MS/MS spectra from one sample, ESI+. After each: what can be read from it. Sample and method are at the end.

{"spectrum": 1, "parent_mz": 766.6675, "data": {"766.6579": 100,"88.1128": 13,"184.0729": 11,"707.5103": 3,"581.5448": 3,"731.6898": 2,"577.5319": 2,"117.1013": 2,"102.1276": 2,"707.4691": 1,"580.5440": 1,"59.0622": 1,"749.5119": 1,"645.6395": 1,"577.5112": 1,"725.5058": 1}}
Fragments with one fitting formula: 117.1013 C5H13N2O+, 102.1276 C6H16N+, 88.1128 C5H14N+. Formula: undetermined. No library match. Elutes at 531 s.

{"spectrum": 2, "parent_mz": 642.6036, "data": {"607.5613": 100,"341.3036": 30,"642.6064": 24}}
Composition C39H80NO5+; not identified further. This scan alone may not settle the call. Elutes at 531 s.

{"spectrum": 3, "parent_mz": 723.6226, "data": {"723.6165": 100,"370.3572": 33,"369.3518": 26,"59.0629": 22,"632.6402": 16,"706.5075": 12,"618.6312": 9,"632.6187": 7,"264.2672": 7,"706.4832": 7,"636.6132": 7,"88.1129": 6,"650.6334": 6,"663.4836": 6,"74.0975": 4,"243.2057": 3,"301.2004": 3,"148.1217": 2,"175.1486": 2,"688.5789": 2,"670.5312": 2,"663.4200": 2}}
Fragments with one fitting formula: 88.1129 C5H14N+, 74.0975 C4H12N+. Formula: undetermined. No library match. Elutes at 533 s.

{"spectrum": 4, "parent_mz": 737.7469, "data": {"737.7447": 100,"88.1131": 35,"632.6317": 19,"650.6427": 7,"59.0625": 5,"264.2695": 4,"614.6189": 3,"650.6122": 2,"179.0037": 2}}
Fragments with one fitting formula: 88.1131 C5H14N+. Tentative formulas, best first: C47H97N2O3+ (score 0.24, explains 39%). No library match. Elutes at 534 s.

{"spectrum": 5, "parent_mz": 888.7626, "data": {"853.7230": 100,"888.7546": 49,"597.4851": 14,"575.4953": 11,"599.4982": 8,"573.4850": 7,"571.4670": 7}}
C55H102NO7+; most likely C55H98O7 as [M+NH4]+. No structure assigned. Elutes at 537 s.
Peak assignments: 573.4850: C37H65O4+; 853.7230: C55H97O6+ (loss of H2O + NH3); 888.7546: C55H102NO7+ (precursor)

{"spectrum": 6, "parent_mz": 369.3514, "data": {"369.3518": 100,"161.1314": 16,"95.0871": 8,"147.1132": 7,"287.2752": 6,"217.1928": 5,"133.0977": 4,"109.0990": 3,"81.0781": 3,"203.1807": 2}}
Composition C27H45+; not identified further. May be an in-source fragment. Elutes at 539 s.

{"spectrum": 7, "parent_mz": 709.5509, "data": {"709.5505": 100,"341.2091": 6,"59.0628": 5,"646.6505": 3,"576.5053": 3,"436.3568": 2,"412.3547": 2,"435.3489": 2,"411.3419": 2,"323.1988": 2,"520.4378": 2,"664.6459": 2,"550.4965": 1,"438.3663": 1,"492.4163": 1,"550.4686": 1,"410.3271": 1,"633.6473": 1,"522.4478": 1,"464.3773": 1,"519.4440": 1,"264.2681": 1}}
Best ion formula, uncertain: C47H74NaO3+. This ion alone may not settle the call. Elutes at 540 s.

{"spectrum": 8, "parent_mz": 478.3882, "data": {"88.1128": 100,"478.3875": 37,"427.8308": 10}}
Fragments with one fitting formula: 88.1128 C5H14N+. Tentative formulas, best first: C29H52NO4+ (score 0.49, explains 54%). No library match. Elutes at 542 s.

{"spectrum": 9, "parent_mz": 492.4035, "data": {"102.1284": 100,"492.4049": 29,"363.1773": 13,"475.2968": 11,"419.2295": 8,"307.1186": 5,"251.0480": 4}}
Fragments with one fitting formula: 102.1284 C6H16N+. Tentative formulas, best first: C30H54NO4+ (score 0.30, explains 38%). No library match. Elutes at 542 s.

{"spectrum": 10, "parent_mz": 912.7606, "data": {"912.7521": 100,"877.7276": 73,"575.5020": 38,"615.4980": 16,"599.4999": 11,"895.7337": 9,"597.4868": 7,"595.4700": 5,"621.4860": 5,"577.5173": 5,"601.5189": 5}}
Precursor loses NH3 to 895.7337, H2O + NH3 to 877.7276. Formula: undetermined. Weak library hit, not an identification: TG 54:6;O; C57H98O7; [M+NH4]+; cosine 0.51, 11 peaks. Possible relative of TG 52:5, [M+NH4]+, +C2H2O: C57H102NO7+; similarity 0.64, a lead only. Elutes at 545 s.

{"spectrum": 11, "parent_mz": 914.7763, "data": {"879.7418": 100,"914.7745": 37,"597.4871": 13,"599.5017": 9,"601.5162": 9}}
Best ion formula, uncertain: C57H104NO7+. Elutes at 545 s.
Peak assignments: 597.4871: C39H65O4+; 599.5017: C39H67O4+; 601.5162: C39H69O4+; 879.7418: C57H99O6+ (loss of H2O + NH3); 914.7745: C57H104NO7+ (precursor)

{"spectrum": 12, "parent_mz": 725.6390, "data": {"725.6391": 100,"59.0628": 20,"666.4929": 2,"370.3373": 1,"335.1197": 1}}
Composition C43H85N2O6+; not identified further. This ion alone may not settle the call. Elutes at 547 s.

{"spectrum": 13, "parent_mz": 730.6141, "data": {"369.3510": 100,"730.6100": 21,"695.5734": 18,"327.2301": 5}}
Probably CE 22:6;O, C49H76O3, as [M+NH4]+. Elutes at 547 s.
Peak assignments: 327.2301: C22H31O2+; 369.3510: C27H45+; 695.5734: C49H75O2+ (loss of H2O + NH3); 730.6100: C49H80NO3+ (precursor)

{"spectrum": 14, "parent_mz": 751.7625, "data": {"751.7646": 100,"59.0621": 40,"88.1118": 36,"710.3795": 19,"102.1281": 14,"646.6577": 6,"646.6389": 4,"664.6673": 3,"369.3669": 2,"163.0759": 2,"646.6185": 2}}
Fragments with one fitting formula: 102.1281 C6H16N+, 88.1118 C5H14N+. Formula: undetermined. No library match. Elutes at 547 s.

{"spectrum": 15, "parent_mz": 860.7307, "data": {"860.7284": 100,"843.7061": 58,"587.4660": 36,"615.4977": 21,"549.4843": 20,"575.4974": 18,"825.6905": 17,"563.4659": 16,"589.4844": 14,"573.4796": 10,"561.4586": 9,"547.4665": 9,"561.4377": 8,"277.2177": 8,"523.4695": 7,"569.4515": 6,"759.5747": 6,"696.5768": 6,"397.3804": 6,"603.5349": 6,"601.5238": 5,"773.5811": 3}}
Best ion formula, uncertain: C53H98NO7+. Elutes at 550 s.
Peak assignments: 277.2177: C18H29O2+; 397.3804: C29H49+; 523.4695: C33H63O4+; 549.4843: C35H65O4+; 561.4377: C34H59NO5+•; 563.4659: C35H63O5+; 573.4796: C36H63NO4+•; 587.4660: C37H63O5+; 589.4844: C37H65O5+; 603.5349: C39H71O4+; 615.4977: C39H67O5+; 696.5768: C41H78NO7+ (loss of C12H20); 843.7061: C53H95O7+ (loss of NH3); 860.7284: C53H98NO7+ (precursor)

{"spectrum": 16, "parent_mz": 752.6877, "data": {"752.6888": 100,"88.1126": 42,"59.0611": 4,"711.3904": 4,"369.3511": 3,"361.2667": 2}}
Fragments with one fitting formula: 88.1126 C5H14N+, 59.0611 C2H7N2+. Formula: undetermined. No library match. Elutes at 553 s.

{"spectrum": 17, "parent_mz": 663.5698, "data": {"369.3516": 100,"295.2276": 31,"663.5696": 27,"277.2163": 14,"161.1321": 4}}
C45H75O3+; most likely C45H74O3 as [M+H]+. No structure assigned. Class: Steroids and steroid derivatives. Elutes at 567 s.
Peak assignments: 161.1321: C12H17+; 277.2163: C18H29O2+; 295.2276: C18H31O3+; 369.3516: C27H45+; 663.5696: C45H75O3+ (precursor)
Chance of each structure for C45H74O3 [M+H]+: CCCCCc1oc(CCCCCCC(=O)OC2CCC3(C)C(=CCC4C3CCC3(C)C(C(C)CCCC(C)C)CCC43)C2)c(C)c1C, p=0.14; none of these, p=0.86

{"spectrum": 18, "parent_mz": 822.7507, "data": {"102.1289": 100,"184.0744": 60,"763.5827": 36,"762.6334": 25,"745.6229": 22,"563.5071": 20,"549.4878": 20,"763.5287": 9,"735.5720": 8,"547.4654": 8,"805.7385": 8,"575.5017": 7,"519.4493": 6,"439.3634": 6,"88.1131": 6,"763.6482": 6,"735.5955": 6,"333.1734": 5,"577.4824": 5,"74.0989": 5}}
Fragments with one fitting formula: 102.1289 C6H16N+, 88.1131 C5H14N+. Formula: undetermined. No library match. Elutes at 573 s.

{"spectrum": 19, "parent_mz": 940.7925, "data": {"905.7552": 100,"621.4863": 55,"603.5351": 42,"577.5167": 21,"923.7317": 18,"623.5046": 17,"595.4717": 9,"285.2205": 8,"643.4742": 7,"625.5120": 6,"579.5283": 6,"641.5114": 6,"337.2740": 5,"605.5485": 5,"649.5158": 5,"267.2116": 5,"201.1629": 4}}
Best ion formula, uncertain: C57H107NNaO7+. This ion alone may not settle the call. Elutes at 573 s.
Peak assignments: 267.2116: C20H27+; 337.2740: C21H37O3+; 579.5283: C35H72NaO4+; 595.4717: C37H64NaO4+; 623.5046: C39H68NaO4+; 641.5114: C39H70NaO5+

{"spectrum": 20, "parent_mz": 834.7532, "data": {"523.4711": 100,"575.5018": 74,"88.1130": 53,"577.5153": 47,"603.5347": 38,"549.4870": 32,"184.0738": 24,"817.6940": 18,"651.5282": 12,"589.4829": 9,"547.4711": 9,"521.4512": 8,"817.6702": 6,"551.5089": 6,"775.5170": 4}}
Best ion formula, uncertain: C52H100NO6+. Elutes at 576 s.
Peak assignments: 184.0738: C9H12O4+•; 523.4711: C33H63O4+; 547.4711: C35H63O4+; 549.4870: C35H65O4+; 575.5018: C37H67O4+; 577.5153: C37H69O4+; 603.5347: C39H71O4+

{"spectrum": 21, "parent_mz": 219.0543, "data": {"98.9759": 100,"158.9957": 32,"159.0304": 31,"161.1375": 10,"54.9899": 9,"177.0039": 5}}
Likely metal adduct ion. Elutes at 578 s.

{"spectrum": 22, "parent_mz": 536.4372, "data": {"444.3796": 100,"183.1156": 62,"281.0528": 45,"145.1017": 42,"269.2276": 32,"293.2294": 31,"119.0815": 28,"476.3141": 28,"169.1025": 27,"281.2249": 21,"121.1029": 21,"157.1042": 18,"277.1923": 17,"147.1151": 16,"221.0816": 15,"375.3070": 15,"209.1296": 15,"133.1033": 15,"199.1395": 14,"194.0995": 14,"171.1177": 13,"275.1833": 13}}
Fragments with one fitting formula: 171.1177 C13H15+, 145.1017 C11H13+. Formula: undetermined. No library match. Elutes at 578 s.

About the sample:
Method: positive mode
Run type: pooled QC
Title: Metabolomics Workbench ST000669 - GNPS - Characterization of Retinal Exudates in Coats Disease - lipid profile
